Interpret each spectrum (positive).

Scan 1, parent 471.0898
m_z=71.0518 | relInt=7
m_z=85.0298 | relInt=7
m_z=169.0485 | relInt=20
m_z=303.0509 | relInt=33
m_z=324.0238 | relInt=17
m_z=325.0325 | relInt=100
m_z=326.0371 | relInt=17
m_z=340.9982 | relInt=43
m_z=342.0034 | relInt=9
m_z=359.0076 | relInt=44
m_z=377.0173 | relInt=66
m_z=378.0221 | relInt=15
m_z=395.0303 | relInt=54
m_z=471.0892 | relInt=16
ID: Likely quercitrin, CC1OC(Oc2c(-c3ccc(O)c(O)c3)oc3cc(O)cc(O)c3c2=O)C(O)C(O)C1O or a close isomer (C21H20O11, [M+Na]+). Eluted at 245 s.

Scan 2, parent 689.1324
m_z=287.0562 | relInt=43 | annotation=C15H11O6+
m_z=288.0580 | relInt=10
m_z=309.0374 | relInt=100 | annotation=C15H10NaO6+
m_z=310.0430 | relInt=16
m_z=317.0860 | relInt=9 | annotation=C11H18NaO9+
m_z=359.0951 | relInt=10 | annotation=C13H20NaO10+
m_z=361.0285 | relInt=7
m_z=385.0756 | relInt=6 | annotation=C14H18NaO11+
m_z=403.0874 | relInt=8 | annotation=C16H19O12+
m_z=603.1341 | relInt=28 | annotation=C26H28NaO15+ (loss of C3H2O3)
m_z=604.1336 | relInt=10
m_z=645.1421 | relInt=20 | annotation=C28H30NaO16+ (loss of CO2)
m_z=671.1160 | relInt=10
m_z=689.1332 | relInt=63 | annotation=C29H30NaO18+ (precursor)
ID: Tentatively Luteolin 7-O-(2-apiosyl-6-malonyl)-glucoside, O=C(O)CC(=O)OCC1OC(Oc2cc(O)c3c(=O)cc(-c4ccc(O)c(O)c4)oc3c2)C(OC2OCC(O)(CO)C2O)C(O)C1O or a related isomer (C29H30O18, [M+Na]+). Confidence 0.52. Eluted at 248 s.

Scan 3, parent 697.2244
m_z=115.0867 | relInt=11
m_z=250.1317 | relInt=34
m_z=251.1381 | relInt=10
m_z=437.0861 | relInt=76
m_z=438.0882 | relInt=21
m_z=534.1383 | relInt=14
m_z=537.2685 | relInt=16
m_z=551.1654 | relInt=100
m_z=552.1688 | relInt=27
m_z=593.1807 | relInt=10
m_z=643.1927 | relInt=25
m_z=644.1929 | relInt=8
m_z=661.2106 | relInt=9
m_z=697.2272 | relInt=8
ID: Mass differences fit 3 H2O to 643.1927, C6H10O4 to 551.1654. By mass alone: 115.0867 C5H11N2O+. Tentative formulas, best first: C28H38N6O13P+ (score 0.09, explains 96%). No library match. Eluted at 252 s.

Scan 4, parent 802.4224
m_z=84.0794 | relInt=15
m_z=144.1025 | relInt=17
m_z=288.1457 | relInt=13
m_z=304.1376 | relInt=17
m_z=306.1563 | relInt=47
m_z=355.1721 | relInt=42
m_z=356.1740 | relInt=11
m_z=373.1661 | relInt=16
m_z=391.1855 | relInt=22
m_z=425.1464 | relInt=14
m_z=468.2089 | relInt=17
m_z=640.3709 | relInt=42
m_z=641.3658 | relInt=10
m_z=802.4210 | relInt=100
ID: Mass differences fit C6H10O5 to 640.3709. By mass alone: 144.1025 C7H14NO2+. No formula scored well. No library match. Eluted at 257 s.

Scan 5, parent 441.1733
m_z=85.0300 | relInt=12
m_z=123.0424 | relInt=10 | annotation=C5H8NaO2+
m_z=179.0726 | relInt=8
m_z=181.0843 | relInt=8 | annotation=C8H14NaO3+
m_z=237.1147 | relInt=7
m_z=245.0624 | relInt=10
m_z=267.1227 | relInt=7 | annotation=C14H19O5+ (loss of C5H11NaO5)
m_z=289.0528 | relInt=19 | annotation=C9H14NaO9+ (loss of C10H16O)
m_z=355.1706 | relInt=37
m_z=397.1832 | relInt=100 | annotation=C18H30NaO8+ (loss of CO2)
m_z=398.1872 | relInt=33
m_z=399.1887 | relInt=7
m_z=439.2335 | relInt=24
m_z=441.1734 | relInt=92 | annotation=C19H30NaO10+ (precursor)
ID: Ion C19H30NaO10+, likely [M+Na]+ of C19H30O10; structure open. This scan alone may not settle the call. Confidence 0.88. Eluted at 259 s.

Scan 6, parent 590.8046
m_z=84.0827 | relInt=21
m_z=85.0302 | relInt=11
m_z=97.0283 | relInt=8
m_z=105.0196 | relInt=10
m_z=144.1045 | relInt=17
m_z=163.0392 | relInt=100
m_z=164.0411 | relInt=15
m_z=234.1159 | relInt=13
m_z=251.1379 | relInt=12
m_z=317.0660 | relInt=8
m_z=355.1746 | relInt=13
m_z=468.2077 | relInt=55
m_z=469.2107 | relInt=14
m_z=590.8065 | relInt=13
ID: No formula scored well. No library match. Eluted at 259 s.

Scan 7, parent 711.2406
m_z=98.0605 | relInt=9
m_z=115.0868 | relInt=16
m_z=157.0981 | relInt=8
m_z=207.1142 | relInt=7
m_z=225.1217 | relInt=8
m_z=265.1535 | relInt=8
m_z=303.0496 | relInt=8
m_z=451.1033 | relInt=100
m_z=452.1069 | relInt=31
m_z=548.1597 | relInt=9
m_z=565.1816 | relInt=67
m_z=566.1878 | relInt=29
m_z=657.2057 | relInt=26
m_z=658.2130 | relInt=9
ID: Mass differences fit C6H10O4 to 565.1816. By mass alone: 115.0868 C5H11N2O+, 98.0605 C5H8NO+. Tentative formulas, best first: C35H39N2O14+ (score 0.12, explains 93%). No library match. Eluted at 262 s.

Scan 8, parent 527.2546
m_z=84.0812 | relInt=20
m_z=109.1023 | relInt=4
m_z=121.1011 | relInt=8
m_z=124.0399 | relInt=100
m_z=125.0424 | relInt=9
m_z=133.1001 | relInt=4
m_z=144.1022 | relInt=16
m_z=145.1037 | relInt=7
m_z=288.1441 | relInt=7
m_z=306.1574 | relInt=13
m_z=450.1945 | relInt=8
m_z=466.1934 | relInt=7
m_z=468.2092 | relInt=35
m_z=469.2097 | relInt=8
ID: By mass alone: 144.1022 C7H14NO2+, 124.0399 C6H6NO2+, 121.1011 C9H13+, 84.0812 C5H10N+. Often a marker: 84.0812 (lysine or pipecolate immonium); isomers are possible. No formula scored well. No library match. Eluted at 263 s.

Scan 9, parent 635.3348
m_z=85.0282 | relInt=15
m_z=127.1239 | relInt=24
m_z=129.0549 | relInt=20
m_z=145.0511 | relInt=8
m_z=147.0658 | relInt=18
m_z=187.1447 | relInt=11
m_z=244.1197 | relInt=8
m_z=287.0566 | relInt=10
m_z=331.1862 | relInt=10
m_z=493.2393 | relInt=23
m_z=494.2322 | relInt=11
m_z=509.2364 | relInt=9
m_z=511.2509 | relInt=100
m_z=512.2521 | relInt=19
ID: By mass alone: 145.0511 C7H5N4+, 129.0549 C6H9O3+, 127.1239 C7H15N2+, 85.0282 C4H5O2+. No formula scored well. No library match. Eluted at 264 s.

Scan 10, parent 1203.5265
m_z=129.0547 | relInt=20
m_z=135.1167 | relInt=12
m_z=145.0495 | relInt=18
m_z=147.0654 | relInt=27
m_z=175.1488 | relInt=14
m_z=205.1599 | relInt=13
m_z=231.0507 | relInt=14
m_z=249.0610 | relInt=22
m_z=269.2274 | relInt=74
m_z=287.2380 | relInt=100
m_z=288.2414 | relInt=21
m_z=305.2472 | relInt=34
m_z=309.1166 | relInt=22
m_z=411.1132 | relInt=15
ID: By mass alone: 135.1167 C10H15+, 129.0547 C6H9O3+. No formula scored well. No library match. Eluted at 265 s.

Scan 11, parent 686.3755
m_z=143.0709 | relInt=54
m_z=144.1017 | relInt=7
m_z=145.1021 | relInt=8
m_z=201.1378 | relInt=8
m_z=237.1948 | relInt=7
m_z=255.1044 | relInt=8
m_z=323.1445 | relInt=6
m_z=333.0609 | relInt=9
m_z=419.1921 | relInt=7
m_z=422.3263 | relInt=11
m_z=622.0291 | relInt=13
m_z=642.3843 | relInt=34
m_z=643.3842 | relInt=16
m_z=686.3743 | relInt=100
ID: Mass differences fit CO2 to 642.3843. By mass alone: 145.1021 C11H13+, 143.0709 C7H11O3+. No formula scored well. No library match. Eluted at 266 s.

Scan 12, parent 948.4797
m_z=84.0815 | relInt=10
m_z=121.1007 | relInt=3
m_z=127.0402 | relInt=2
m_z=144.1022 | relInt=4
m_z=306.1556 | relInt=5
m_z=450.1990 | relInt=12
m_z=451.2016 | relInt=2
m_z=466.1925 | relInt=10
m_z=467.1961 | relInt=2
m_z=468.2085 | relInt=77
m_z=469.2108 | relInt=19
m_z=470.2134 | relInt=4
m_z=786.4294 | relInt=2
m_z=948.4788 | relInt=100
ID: By mass alone: 144.1022 C7H14NO2+, 84.0815 C5H10N+. No formula scored well. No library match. Eluted at 267 s.

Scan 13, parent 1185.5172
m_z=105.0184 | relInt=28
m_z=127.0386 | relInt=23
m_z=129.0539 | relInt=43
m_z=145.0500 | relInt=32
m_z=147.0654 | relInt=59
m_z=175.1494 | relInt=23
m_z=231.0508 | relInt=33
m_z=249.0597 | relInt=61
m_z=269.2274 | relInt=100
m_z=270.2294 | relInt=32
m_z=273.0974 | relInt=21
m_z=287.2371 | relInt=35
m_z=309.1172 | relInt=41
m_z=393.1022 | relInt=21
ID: By mass alone: 145.0500 C6H9O4+, 105.0184 C3H5O4+. No formula scored well. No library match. Eluted at 267 s.

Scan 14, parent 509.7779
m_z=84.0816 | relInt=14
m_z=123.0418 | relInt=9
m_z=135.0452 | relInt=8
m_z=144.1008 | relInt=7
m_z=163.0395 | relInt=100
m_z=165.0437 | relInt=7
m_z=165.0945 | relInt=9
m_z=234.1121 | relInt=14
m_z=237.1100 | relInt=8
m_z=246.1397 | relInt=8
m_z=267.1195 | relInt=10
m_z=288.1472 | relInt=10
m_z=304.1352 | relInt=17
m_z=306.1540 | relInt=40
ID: By mass alone: 84.0816 C5H10N+. No formula scored well. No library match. Eluted at 267 s.

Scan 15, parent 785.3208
m_z=243.0484 | relInt=9 | annotation=C8H12NaO7+
m_z=245.0642 | relInt=13 | annotation=C8H14NaO7+
m_z=287.0382 | relInt=40 | annotation=C9H12NaO9+
m_z=289.0537 | relInt=69 | annotation=C9H14NaO9+
m_z=290.0568 | relInt=6
m_z=357.2037 | relInt=15 | annotation=C20H30NaO4+
m_z=359.2189 | relInt=13 | annotation=C20H32NaO4+
m_z=375.2141 | relInt=10 | annotation=C20H32NaO5+
m_z=519.2552 | relInt=13
m_z=521.2694 | relInt=8
m_z=579.2739 | relInt=9
m_z=623.2670 | relInt=100 | annotation=C29H44NaO13+ (loss of C6H10O5)
m_z=624.2730 | relInt=30
m_z=785.3219 | relInt=72 | annotation=C35H54NaO18+ (precursor)
ID: Ion C35H54NaO18+, likely [M+Na]+ of C35H54O18; structure open. Confidence 0.84. Eluted at 269 s.

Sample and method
Species named by the depositors: Homo sapiens
Mass spectrometer: maXis
Study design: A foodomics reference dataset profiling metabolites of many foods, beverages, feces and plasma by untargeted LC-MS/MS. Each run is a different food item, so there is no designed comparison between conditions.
Run details: method: C18 RP-UHPLC, positive polarity, Bruker maXis Impact; extract: ethanol; material: green.pepper
Title: CIAO C18-LC-MS/MS Positive Polarity
Accession: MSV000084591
